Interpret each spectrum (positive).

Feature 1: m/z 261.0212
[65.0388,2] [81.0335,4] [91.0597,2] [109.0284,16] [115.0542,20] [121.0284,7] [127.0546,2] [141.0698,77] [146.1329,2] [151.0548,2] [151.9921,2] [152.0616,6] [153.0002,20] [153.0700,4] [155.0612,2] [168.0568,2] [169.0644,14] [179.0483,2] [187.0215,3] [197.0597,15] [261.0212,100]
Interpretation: Ion C13H9O4S+, likely [M+H]+ of C13H8O4S; structure open. RT 4.4 min.
Chance of each structure for C13H8O4S [M+H]+: O=C1Oc2ccccc2S(=O)(=O)c2ccccc21 (in silico) 0.07 | 3-hydroxy-10,10-dioxothioxanthen-9-one, O=C1c2ccccc2S(=O)(=O)c2cc(O)ccc21 0.06 | O=C1c2ccccc2OS(=O)(=O)c2ccccc21 (in silico) 0.05 | 10,10-dioxophenoxathiine-3-carbaldehyde, O=Cc1ccc2c(c1)Oc1ccccc1S2(=O)=O 0.03 | not listed 0.79
Assigned peaks: 261.0212 C13H9O4S+ precursor | 197.0597 C13H9O2+ | 169.0644 C12H9O+ | 153.0700 C12H9+ | 153.0002 C7H5O2S+ | 141.0698 C11H9+ | 121.0284 C7H5O2+ | 115.0542 C9H7+ | 109.0284 C6H5O2+ | 81.0335 C5H5O+

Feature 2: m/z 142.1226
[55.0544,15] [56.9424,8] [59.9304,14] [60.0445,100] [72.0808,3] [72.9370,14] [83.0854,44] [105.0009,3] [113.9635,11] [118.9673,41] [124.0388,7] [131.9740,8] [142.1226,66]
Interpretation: Ion C8H16NO+, likely [M+H]+ of C8H15NO; structure open. RT 4.5 min.
Chance of each structure for C8H15NO [M+H]+: N-Cyclohexylacetamide, CC(=O)NC1CCCCC1 0.49 | not listed 0.51
Assigned peaks: 142.1226 C8H16NO+ precursor | 83.0854 C6H11+ | 60.0445 C2H6NO+ | 55.0544 C4H7+

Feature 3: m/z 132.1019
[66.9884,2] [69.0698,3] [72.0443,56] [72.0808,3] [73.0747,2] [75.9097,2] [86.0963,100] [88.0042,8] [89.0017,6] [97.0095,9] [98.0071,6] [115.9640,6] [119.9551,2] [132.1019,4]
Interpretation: [M+H]+ of C6H13NO2; a weak lead is Leucine, CC(C)CC(N)C(=O)O or something close to it. Likely class: Carboxylic acids and derivatives. RT 4.5 min.
Chance of each structure for C6H13NO2 [M+H]+: Leucine, CC(C)CC(N)C(=O)O 0.68 | Isoleucine, CCC(C)C(N)C(=O)O 0.04 | not listed 0.28
Assigned peaks: 132.1019 C6H14NO2+ precursor | 86.0963 C5H12N+ | 72.0443 C3H6NO+

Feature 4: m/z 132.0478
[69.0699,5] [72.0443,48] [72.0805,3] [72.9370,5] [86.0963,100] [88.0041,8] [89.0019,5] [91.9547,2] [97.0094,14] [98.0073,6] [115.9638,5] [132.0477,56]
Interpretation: Small ions: 72.0443 C3H6NO+. Formula: undetermined. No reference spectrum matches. RT 4.5 min.

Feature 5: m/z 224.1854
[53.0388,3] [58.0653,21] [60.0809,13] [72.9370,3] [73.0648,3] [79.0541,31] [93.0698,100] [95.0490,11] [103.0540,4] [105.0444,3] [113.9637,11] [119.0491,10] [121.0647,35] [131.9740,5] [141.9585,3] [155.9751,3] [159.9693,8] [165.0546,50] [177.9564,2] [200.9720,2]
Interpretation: Best ion formula, uncertain: C10H26NO4+. RT 4.5 min.
Assigned peaks: 95.0490 C6H7O+ | 93.0698 C7H9+ | 79.0541 C6H7+

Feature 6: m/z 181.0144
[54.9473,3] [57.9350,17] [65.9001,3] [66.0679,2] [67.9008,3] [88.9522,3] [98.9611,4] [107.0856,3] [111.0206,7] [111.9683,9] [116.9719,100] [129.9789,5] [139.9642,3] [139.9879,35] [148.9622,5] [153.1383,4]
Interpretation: Likely inorganic or metal-containing ion. RT 4.6 min.

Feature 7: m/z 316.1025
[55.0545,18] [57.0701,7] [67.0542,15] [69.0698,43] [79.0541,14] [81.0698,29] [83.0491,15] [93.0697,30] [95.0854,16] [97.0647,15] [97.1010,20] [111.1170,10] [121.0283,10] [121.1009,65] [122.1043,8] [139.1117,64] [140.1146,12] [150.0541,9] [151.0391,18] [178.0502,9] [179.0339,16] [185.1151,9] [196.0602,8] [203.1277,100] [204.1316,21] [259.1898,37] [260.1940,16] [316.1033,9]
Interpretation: Small ions: 111.1170 C8H15+, 97.1010 C7H13+, 97.0647 C6H9O+, 95.0854 C7H11+, 93.0697 C7H9+, 83.0491 C5H7O+, 81.0698 C6H9+, 79.0541 C6H7+, 69.0698 C5H9+, 67.0542 C5H7+, 57.0701 C4H9+, 55.0545 C4H7+. Formula: undetermined. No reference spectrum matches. RT 4.6 min.

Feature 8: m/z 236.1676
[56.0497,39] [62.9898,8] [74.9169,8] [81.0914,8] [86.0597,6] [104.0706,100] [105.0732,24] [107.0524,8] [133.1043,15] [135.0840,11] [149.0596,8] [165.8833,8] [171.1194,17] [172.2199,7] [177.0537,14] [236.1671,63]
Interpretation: Formula candidates: C11H26NO2S+ 0.59. Under C11H26NO2S+: fragment formulas: 171.1194 C10H19S+, 135.0840 C6H15OS+, 133.1043 C7H17S+, 107.0524 C4H11OS+, 104.0706 C4H10NO2+, 86.0597 C4H8NO+, 62.9898 CH3OS+, 56.0497 C3H6N+. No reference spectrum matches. RT 4.6 min.

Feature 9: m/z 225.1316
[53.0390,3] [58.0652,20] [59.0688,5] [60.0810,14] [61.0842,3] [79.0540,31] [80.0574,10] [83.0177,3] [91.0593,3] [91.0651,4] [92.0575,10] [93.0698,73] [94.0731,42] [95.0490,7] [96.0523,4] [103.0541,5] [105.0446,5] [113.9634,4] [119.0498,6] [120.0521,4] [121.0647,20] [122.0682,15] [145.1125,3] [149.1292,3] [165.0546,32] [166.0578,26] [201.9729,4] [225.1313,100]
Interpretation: Precursor loses C3H9N to 166.0578. Small ions: 121.0647 C8H9O+, 95.0490 C6H7O+, 93.0698 C7H9+, 79.0540 C6H7+, 60.0810 C3H10N+, 58.0652 C3H8N+. Formula: undetermined. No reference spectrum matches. RT 4.7 min.

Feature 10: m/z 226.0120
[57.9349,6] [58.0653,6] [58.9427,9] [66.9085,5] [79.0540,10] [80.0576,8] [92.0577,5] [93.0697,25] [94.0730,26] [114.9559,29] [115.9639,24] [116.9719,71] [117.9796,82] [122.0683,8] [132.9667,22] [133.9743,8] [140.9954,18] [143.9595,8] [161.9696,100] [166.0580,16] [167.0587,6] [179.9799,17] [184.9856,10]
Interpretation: Likely inorganic or metal-containing ion. RT 4.7 min.

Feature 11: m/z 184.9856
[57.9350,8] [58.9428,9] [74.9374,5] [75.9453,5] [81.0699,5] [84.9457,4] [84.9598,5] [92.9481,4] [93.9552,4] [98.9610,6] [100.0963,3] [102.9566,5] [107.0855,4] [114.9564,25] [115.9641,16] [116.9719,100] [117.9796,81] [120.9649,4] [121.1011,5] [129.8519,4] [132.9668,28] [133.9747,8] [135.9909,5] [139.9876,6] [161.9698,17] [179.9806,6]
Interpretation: Likely inorganic or metal-containing ion. RT 4.7 min.

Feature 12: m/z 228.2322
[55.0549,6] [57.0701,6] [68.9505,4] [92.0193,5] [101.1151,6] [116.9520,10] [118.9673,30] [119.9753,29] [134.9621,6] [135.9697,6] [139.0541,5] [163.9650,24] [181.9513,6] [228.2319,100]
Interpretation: Likely inorganic or metal-containing ion. RT 4.8 min.

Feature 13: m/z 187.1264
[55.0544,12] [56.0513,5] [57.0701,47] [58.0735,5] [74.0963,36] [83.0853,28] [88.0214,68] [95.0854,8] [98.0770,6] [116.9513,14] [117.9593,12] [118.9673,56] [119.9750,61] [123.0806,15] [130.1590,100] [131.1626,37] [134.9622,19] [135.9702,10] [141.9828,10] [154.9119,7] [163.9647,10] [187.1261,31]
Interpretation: The ion is C9H19N2S+. This scan alone may not settle the call. RT 4.9 min.

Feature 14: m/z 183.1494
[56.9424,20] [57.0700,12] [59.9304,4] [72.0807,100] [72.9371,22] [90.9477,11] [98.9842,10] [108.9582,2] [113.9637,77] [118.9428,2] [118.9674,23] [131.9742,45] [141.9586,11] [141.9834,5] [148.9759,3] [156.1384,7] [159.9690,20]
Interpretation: Likely inorganic or metal-containing ion. This scan alone may not settle the call. RT 4.9 min.

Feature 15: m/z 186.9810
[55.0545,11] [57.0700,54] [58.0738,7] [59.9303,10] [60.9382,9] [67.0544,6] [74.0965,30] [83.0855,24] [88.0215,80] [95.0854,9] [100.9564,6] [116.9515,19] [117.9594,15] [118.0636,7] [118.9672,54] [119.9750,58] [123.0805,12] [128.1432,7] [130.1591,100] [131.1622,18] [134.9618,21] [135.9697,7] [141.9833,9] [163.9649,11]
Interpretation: Likely inorganic or metal-containing ion. This scan alone may not settle the call. RT 5.0 min.

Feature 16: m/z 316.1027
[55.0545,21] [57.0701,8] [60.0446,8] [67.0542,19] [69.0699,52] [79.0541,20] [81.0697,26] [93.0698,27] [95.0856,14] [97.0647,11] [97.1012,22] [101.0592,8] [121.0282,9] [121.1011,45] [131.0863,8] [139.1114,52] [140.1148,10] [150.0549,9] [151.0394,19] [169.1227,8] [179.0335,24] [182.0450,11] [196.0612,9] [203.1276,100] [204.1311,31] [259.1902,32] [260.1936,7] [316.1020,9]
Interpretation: Small ions: 101.0592 C5H9O2+, 97.1012 C7H13+, 97.0647 C6H9O+, 95.0856 C7H11+, 93.0698 C7H9+, 81.0697 C6H9+, 79.0541 C6H7+, 69.0699 C5H9+, 67.0542 C5H7+, 60.0446 C2H6NO+, 57.0701 C4H9+, 55.0545 C4H7+. Formula: undetermined. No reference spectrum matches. RT 5.0 min.

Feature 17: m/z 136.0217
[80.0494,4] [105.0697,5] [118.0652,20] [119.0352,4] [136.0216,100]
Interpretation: Best ion formula, uncertain: C7H6NS+. This scan alone may not settle the call. RT 5.1 min.

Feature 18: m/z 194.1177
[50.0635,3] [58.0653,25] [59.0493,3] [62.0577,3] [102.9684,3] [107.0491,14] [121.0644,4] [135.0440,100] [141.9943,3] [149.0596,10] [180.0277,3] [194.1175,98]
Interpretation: [M]+ of C11H16NO2; best candidate, uncertain: (4-carboxyphenyl)methyl-trimethylazanium, C[N+](C)(C)Cc1ccc(C(=O)O)cc1. RT 5.1 min.
Chance of each structure for C11H16NO2 [M]+: (4-carboxyphenyl)methyl-trimethylazanium, C[N+](C)(C)Cc1ccc(C(=O)O)cc1 0.56 | (3-carboxyphenyl)methyl-trimethylazanium, C[N+](C)(C)Cc1cccc(C(=O)O)c1 0.06 | not listed 0.38
Assigned peaks: 194.1175 C11H16NO2+ precursor | 149.0596 C9H9O2+ | 135.0440 C8H7O2+ | 107.0491 C7H7O+ | 58.0653 C3H8N+

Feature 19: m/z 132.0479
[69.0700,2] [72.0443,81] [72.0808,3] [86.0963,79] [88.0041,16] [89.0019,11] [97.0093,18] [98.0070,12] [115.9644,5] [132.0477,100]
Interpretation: The ion is C5H10NOS+. Possibly formed in the source. RT 5.1 min.

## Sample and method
MS platform: Q Exactive
Study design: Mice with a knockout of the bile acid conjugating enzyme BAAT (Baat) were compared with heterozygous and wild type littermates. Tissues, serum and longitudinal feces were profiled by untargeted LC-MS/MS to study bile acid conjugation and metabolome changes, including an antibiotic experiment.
Run type: blank
Project: BAAT knockout mouse metabolome
